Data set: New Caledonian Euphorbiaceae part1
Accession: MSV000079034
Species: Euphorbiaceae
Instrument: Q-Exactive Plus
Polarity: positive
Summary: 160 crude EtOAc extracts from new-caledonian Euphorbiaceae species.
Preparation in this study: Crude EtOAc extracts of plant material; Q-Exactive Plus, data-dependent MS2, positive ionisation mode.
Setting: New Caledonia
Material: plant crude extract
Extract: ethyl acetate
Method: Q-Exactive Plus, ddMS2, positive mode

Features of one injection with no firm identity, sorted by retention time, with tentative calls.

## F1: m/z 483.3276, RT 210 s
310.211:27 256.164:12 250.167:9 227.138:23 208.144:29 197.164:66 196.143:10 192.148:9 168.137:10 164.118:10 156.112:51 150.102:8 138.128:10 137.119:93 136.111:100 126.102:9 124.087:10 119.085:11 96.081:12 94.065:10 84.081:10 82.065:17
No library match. No confident formula. Small ions: 138.128 C9H16N+, 126.102 C6H12N3+, 124.087 C6H10N3+, 119.085 C9H11+, 96.081 C6H10N+, 94.065 C6H8N+, 84.081 C5H10N+, 82.065 C5H8N+.

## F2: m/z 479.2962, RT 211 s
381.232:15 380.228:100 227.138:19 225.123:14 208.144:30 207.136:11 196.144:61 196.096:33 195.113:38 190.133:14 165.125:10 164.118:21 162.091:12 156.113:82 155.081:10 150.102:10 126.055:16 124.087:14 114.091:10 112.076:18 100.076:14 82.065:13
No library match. No confident formula. Small ions: 164.118 C9H14N3+, 156.113 C7H14N3O+, 150.102 C8H12N3+, 124.087 C6H10N3+, 100.076 C5H10NO+, 82.065 C5H8N+.

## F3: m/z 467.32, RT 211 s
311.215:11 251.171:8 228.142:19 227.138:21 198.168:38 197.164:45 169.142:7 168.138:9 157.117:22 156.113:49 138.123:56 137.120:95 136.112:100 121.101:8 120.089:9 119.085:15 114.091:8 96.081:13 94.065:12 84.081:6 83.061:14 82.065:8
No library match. No confident formula. Small ions: 156.113 C7H14N3O+, 136.112 C9H14N+, 121.101 C9H13+, 119.085 C9H11+, 114.091 C6H12NO+, 96.081 C6H10N+, 94.065 C6H8N+, 84.081 C5H10N+, 83.061 C4H7N2+, 82.065 C5H8N+.

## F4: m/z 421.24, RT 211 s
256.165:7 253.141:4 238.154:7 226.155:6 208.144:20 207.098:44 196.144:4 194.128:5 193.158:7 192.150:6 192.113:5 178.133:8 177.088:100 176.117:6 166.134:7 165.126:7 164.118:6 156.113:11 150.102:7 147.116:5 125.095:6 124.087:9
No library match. No confident formula. Small ions: 166.134 C9H16N3+, 164.118 C9H14N3+, 156.113 C7H14N3O+, 150.102 C8H12N3+, 147.116 C11H15+, 124.087 C6H10N3+.

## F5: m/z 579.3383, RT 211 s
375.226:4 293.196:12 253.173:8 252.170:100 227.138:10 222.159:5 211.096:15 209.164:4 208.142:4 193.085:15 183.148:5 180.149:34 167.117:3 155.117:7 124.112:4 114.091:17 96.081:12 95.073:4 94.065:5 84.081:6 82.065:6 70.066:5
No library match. No confident formula. Small ions: 96.081 C6H10N+, 94.065 C6H8N+, 84.081 C5H10N+, 82.065 C5H8N+.

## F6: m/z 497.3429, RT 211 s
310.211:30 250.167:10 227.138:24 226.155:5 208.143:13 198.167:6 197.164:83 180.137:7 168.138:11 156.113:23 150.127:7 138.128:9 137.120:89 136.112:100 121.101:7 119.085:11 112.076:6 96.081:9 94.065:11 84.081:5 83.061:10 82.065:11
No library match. No confident formula. Small ions: 156.113 C7H14N3O+, 150.127 C10H16N+, 138.128 C9H16N+, 136.112 C9H14N+, 121.101 C9H13+, 119.085 C9H11+, 96.081 C6H10N+, 94.065 C6H8N+, 83.061 C4H7N2+, 82.065 C5H8N+.

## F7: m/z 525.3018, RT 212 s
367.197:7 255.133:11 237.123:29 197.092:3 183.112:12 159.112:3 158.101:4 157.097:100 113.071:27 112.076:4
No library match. No confident formula. Small ions: 113.071 C5H9N2O+.

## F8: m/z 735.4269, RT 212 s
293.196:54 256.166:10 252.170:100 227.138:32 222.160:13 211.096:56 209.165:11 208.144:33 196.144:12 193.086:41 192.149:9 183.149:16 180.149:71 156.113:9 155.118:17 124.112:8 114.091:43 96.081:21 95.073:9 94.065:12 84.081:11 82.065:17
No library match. No confident formula. Small ions: 156.113 C7H14N3O+, 155.118 C8H15N2O+, 124.112 C8H14N+, 96.081 C6H10N+, 94.065 C6H8N+, 84.081 C5H10N+, 82.065 C5H8N+.

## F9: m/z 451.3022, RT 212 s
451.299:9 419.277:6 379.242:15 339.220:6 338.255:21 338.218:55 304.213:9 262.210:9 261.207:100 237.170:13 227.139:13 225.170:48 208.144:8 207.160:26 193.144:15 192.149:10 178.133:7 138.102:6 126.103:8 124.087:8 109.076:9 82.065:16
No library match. No confident formula. Small ions: 138.102 C7H12N3+, 126.103 C6H12N3+, 124.087 C6H10N3+, 109.076 C6H9N2+, 82.065 C5H8N+.

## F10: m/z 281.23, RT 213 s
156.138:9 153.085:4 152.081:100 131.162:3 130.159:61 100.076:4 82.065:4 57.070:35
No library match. No confident formula. Small ions: 130.159 C8H20N+, 57.070 C4H9+.

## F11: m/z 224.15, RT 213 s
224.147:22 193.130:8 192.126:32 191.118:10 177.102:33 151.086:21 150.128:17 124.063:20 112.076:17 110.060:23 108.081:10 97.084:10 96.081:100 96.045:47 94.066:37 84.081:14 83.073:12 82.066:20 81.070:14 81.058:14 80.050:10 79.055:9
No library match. No confident formula. Small ions: 150.128 C10H16N+.

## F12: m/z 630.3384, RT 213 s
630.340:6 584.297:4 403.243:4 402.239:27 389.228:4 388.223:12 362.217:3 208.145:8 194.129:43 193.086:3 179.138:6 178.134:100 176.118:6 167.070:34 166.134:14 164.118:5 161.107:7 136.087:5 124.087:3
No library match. No confident formula. Small ions: 166.134 C9H16N3+, 164.118 C9H14N3+, 161.107 C10H13N2+.

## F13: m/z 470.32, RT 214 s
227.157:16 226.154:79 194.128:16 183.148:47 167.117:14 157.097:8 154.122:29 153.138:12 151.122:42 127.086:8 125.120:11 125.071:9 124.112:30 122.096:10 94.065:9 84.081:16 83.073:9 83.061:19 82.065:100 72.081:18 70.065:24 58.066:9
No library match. No confident formula. Small ions: 153.138 C9H17N2+, 124.112 C8H14N+, 122.096 C8H12N+, 94.065 C6H8N+, 84.081 C5H10N+, 83.061 C4H7N2+, 82.065 C5H8N+, 72.081 C4H10N+, 70.065 C4H8N+, 58.066 C3H8N+.

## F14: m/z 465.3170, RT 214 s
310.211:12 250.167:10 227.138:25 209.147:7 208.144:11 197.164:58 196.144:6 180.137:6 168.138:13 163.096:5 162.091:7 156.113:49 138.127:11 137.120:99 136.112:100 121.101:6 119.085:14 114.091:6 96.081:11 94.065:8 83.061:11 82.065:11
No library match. No confident formula. Small ions: 136.112 C9H14N+, 121.101 C9H13+, 119.085 C9H11+, 96.081 C6H10N+, 94.065 C6H8N+, 83.061 C4H7N2+, 82.065 C5H8N+.

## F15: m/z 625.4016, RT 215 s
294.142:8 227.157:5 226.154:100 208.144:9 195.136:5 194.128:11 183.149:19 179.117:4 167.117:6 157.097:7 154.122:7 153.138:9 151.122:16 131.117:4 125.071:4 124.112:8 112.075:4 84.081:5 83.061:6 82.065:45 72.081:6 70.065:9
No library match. No confident formula. Small ions: 153.138 C9H17N2+, 151.122 C9H15N2+, 124.112 C8H14N+, 84.081 C5H10N+, 83.061 C4H7N2+, 82.065 C5H8N+, 72.081 C4H10N+, 70.065 C4H8N+.
